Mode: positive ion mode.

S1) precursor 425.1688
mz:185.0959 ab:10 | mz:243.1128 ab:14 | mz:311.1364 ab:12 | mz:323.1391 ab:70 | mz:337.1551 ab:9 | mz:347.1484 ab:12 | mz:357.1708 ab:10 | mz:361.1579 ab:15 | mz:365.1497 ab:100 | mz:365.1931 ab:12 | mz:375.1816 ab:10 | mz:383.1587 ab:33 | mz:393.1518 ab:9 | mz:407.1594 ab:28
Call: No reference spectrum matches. Formula: undetermined. Precursor loses H2O to 407.1594, C2H2O to 383.1587, C2H4O2 to 365.1497. RT = 7.8 min

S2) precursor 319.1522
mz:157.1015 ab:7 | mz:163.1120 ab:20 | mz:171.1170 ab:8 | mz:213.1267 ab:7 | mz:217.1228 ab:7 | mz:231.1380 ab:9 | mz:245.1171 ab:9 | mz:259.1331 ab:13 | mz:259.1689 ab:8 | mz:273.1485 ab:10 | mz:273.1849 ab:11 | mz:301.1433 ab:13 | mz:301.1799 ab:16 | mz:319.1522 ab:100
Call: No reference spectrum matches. Formula: undetermined. Precursor loses H2O to 301.1433, CH2O2 to 273.1485. Fragments with one fitting formula: 163.1120 C11H15O+, 157.1015 C12H13+. RT = 8.4 min

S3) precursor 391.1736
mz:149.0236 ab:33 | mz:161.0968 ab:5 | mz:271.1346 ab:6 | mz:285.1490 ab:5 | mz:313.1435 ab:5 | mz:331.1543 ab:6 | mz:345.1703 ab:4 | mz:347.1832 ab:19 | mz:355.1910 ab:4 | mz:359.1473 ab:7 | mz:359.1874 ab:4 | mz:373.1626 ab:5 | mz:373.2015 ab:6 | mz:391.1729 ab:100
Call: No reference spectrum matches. Candidate ion formulas, none certain: C19H28NaO7+ (score 0.21, explains 73%). Precursor loses CH4O to 359.1473, C2H4O2 to 331.1543. RT = 7.9 min

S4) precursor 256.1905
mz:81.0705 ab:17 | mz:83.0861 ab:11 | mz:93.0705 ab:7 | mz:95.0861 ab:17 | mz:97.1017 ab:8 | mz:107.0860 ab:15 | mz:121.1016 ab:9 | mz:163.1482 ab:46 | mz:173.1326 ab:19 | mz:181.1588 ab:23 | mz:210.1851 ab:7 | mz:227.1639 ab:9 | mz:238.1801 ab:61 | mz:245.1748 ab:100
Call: Fragments: 238.1801 C14H24NO2+, 181.1588 C12H21O+, 173.1326 C13H17+, 163.1482 C12H19+. The ion is C14H26NO3+. RT = 8.0 min

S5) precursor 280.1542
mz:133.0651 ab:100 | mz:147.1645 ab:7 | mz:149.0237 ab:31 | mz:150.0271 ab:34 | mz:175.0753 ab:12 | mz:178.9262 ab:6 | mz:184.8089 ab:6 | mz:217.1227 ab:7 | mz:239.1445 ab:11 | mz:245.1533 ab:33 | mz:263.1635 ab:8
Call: The ion is C15H22NO4+. This scan alone may not settle the call. RT = 8.8 min

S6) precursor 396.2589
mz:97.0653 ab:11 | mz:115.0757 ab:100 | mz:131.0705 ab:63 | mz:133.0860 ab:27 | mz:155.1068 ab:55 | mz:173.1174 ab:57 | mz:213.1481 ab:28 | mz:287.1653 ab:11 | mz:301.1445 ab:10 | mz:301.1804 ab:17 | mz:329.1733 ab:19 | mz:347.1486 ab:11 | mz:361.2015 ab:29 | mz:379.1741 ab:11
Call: Ion formula probably C18H38NO8+. RT = 8.4 min

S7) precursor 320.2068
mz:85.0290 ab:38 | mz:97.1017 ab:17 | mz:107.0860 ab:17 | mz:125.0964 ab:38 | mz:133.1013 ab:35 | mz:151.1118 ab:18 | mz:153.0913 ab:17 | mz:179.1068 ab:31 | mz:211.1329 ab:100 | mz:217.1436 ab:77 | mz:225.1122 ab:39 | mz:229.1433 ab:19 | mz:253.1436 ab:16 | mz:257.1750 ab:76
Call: Ion C15H30NO6+, likely [M+NH4]+ of C15H26O6; structure open. RT = 8.2 min

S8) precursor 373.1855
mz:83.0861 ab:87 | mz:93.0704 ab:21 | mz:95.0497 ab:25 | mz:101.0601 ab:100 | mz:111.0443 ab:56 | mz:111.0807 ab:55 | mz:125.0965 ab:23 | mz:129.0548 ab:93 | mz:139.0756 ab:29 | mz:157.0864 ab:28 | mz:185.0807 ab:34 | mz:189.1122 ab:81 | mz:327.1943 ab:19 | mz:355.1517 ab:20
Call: Ion formula probably C18H29O8+. RT = 7.3 min

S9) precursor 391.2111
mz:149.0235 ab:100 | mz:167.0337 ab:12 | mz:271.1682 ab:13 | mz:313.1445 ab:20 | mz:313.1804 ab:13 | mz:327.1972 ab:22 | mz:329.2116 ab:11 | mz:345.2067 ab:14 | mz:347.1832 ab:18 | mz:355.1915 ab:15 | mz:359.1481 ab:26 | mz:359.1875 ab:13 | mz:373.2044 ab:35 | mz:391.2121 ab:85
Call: Ion C22H31O6+, likely [M+H]+ of C22H30O6; structure open. RT = 8.2 min

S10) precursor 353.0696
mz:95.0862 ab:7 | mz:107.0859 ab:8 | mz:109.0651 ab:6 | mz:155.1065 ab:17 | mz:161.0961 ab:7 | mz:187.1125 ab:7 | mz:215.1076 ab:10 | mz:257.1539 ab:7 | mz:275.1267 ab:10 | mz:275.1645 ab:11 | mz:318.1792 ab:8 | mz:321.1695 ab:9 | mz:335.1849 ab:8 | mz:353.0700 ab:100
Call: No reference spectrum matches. Formula: undetermined. Fragments with one fitting formula: 109.0651 C7H9O+, 107.0859 C8H11+, 95.0862 C7H11+. RT = 8.3 min

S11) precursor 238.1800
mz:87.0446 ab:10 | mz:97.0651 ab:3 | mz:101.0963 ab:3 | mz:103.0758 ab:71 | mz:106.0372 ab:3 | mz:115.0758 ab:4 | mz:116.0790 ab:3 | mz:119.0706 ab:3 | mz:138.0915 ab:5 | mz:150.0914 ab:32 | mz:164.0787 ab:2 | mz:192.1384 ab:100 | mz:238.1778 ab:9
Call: Peaks explained: 192.1384 C12H18NO+, 150.0914 C9H12NO+, 138.0915 C8H12NO+, 115.0758 C6H11O2+, 103.0758 C5H11O2+, 87.0446 C4H7O2+. Ion C14H24NO2+, likely [M+H]+ of C14H23NO2; structure open. RT = 8.0 min

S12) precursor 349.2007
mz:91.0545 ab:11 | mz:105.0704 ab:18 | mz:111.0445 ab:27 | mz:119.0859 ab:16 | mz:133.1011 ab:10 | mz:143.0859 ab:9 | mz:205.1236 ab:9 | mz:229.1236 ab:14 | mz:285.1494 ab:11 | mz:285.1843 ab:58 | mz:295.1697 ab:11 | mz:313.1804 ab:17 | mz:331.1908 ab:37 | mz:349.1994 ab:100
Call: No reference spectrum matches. Formula: undetermined. Precursor loses H2O to 331.1908, 2 H2O to 313.1804, 3 H2O to 295.1697, CH2O2 + H2O to 285.1843. Fragments with one fitting formula: 133.1011 C10H13+, 119.0859 C9H11+, 111.0445 C6H7O2+, 105.0704 C8H9+, 91.0545 C7H7+. Often a marker: 91.0545 (benzyl or tropylium); isomers are possible. RT = 7.7 min

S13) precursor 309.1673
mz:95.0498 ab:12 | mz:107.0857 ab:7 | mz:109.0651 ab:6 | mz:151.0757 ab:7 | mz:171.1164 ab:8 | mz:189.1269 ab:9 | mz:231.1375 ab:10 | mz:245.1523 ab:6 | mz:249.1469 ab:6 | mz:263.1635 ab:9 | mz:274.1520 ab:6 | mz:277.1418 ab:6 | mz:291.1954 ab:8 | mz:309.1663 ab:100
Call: Ion formula probably C15H26NaO5+. RT = 8.5 min

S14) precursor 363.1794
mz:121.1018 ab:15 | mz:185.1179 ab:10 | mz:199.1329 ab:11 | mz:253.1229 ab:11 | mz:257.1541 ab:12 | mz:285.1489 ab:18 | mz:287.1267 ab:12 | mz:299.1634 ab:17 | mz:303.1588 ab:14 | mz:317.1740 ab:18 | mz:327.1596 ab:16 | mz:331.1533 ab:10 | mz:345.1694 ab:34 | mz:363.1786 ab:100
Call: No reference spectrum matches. Formula: undetermined. Precursor loses H2O to 345.1694, 2 H2O to 327.1596, CH2O2 to 317.1740, CH2O2 + H2O to 299.1634. Fragments with one fitting formula: 121.1018 C9H13+. RT = 7.6 min

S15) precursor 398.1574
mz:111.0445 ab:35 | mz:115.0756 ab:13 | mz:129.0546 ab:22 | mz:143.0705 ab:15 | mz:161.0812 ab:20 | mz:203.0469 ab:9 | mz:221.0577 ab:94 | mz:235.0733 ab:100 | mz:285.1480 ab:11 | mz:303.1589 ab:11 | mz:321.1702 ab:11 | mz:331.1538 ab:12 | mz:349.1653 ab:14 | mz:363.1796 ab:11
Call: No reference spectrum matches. Candidate ion formulas, none certain: C20H25NNaO6+ (score 0.21, explains 85%). Fragments with one fitting formula: 161.0812 C7H13O4+, 143.0705 C7H11O3+, 129.0546 C6H9O3+, 115.0756 C6H11O2+, 111.0445 C6H7O2+. RT = 8.2 min

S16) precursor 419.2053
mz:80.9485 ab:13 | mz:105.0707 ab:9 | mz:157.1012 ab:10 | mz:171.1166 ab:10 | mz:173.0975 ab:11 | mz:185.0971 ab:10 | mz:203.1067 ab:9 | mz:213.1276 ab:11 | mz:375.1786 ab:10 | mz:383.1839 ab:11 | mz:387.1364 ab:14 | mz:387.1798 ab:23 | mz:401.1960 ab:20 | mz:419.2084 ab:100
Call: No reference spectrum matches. Formula: undetermined. Precursor loses H2O to 401.1960, CH4O to 387.1798. Fragments with one fitting formula: 171.1166 C13H15+, 157.1012 C12H13+, 105.0707 C8H9+. RT = 7.7 min

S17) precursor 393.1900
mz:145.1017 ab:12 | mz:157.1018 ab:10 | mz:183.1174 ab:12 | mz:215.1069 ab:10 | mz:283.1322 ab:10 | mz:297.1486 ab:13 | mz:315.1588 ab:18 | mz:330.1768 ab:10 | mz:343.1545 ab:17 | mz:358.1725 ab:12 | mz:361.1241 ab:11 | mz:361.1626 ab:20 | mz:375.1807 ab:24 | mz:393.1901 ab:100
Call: Fragment formulas: 375.1807 C21H27O6+, 343.1545 C20H23O5+, 315.1588 C19H23O4+, 297.1486 C19H21O3+. Ion C21H29O7+, likely [M+H]+ of C21H28O7; structure open. RT = 7.6 min

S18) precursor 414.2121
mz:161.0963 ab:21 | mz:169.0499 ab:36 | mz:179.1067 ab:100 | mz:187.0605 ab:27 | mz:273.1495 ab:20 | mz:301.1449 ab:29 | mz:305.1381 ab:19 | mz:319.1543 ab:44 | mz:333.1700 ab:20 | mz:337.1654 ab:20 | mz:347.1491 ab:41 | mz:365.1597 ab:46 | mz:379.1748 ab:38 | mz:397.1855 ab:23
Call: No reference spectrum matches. Candidate ion formulas, none certain: C20H32NO8+ (score 0.89, explains 80%). If right, neutral C20H28O8, [M+NH4]+. Under C20H32NO8+: fragment formulas: 379.1748 C20H27O7+, 365.1597 C19H25O7+, 347.1491 C19H23O6+, 319.1543 C18H23O5+, 179.1067 C11H15O2+, 169.0499 C8H9O4+. Precursor loses NH3 to 397.1855, H2O + NH3 to 379.1748. RT = 7.7 min

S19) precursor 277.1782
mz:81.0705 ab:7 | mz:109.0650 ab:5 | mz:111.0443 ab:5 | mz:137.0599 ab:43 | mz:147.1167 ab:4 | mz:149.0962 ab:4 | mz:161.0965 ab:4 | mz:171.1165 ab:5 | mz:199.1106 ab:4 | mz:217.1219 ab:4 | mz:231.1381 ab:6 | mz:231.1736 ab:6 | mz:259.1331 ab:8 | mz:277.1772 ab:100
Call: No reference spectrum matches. Formula: undetermined. Precursor loses CH2O2 to 231.1736, C2H6O to 231.1381. Fragments with one fitting formula: 149.0962 C10H13O+, 147.1167 C11H15+, 111.0443 C6H7O2+, 109.0650 C7H9O+, 81.0705 C6H9+. RT = 8.9 min

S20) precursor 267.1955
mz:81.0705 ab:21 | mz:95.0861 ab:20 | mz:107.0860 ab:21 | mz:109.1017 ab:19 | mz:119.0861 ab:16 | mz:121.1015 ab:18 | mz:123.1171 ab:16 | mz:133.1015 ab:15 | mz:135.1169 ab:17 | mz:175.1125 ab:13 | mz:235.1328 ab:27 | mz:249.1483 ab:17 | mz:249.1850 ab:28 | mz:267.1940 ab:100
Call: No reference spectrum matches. Formula: undetermined. Precursor loses H2O to 249.1850. Fragments with one fitting formula: 121.1015 C9H13+, 109.1017 C8H13+, 107.0860 C8H11+, 95.0861 C7H11+, 81.0705 C6H9+. RT = 8.6 min

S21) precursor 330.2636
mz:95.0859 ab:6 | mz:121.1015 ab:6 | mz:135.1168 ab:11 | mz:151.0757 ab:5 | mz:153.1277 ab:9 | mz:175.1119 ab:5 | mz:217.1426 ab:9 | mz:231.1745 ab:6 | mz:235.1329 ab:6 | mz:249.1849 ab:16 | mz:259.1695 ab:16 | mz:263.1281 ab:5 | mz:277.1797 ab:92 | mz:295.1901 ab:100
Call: Ion formula probably C18H36NO4+. The call may need more than this one scan. Some main peaks are unassigned, so the spectrum may be mixed. RT = 8.4 min

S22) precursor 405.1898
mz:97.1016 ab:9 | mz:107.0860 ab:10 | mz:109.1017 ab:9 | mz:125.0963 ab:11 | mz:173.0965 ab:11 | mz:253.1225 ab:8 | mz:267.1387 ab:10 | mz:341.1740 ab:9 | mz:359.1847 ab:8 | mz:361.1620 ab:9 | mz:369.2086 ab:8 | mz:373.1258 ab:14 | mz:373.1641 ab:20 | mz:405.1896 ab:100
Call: Ion formula probably C22H29O7+. RT = 7.6 min

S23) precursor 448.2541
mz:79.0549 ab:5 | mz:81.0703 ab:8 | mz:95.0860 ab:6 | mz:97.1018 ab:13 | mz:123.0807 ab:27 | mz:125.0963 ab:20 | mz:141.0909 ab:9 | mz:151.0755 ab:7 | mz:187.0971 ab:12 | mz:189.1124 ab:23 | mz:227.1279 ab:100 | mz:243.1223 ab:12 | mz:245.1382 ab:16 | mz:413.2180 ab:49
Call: Ion formula probably C21H38NO9+. RT = 7.5 min

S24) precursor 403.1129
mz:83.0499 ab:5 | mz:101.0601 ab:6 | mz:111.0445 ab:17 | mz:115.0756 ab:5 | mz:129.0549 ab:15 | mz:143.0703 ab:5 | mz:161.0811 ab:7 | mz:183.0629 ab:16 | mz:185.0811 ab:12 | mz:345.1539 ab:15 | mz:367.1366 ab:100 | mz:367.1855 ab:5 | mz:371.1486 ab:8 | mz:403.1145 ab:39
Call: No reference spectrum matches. Formula: undetermined. Precursor loses HCl to 367.1366. Fragments with one fitting formula: 161.0811 C7H13O4+, 143.0703 C7H11O3+, 129.0549 C6H9O3+, 111.0445 C6H7O2+, 101.0601 C5H9O2+. RT = 8.2 min

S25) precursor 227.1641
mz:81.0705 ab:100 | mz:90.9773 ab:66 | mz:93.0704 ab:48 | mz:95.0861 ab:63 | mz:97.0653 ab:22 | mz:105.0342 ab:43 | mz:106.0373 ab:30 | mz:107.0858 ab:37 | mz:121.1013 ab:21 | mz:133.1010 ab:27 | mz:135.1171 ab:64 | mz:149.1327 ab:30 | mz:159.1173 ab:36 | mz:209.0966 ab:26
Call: Ion C13H23O3+, likely [M+H]+ of C13H22O3; structure open. RT = 8.9 min

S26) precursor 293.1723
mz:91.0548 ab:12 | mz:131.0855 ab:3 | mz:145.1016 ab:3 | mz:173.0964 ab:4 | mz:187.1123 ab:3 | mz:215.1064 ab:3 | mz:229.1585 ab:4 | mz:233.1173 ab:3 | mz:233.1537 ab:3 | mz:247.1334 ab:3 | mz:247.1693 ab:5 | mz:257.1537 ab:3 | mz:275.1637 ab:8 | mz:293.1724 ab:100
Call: Ion formula probably C15H26NaO4+. RT = 8.5 min

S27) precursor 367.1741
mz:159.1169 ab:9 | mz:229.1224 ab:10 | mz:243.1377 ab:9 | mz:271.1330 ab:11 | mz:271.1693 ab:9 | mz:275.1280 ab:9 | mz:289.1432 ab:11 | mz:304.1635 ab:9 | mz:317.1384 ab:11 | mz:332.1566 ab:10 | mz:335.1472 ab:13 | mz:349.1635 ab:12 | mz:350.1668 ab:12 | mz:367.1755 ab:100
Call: Ion formula probably C19H27O7+. This scan alone may not settle the call. RT = 7.8 min

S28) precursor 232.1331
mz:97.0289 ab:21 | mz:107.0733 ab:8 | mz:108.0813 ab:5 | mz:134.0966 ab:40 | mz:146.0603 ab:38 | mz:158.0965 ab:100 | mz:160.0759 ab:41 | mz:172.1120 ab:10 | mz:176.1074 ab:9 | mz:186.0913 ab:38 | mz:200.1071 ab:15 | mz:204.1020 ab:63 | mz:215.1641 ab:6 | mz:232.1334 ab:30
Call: Ion C14H18NO2+, likely [M+H]+ of C14H17NO2; structure open. RT = 7.9 min

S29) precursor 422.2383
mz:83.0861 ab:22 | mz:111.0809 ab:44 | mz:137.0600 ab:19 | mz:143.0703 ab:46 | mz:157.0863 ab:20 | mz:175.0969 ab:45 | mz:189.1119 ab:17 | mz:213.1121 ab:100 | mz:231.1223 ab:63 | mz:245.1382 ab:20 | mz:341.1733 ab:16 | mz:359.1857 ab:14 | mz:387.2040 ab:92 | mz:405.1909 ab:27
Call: Fragment formulas: 231.1223 C11H19O5+, 213.1121 C11H17O4+, 175.0969 C8H15O4+, 143.0703 C7H11O3+. Ion formula probably C19H36NO9+. RT = 7.6 min

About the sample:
Source given for the study: environmental samples
MS platform: Q Exactive
Preparation in this study: Solid-phase extraction (PPL) of seawater DOM; 2D-LC with first-dimension fractionation, then reversed-phase LC-MS/MS on Q Exactive, acidic and basic conditions.
Study design: Marine dissolved organic matter from surface seawater at a pier was analysed by two-dimensional LC-MS/MS. Fractions from the first-dimension separation and pooled samples were measured, with blanks for background.
Setting: surface seawater, pier
Material: seawater dissolved organic matter
Method: acidic mobile phase
Title: 2D-DOM I
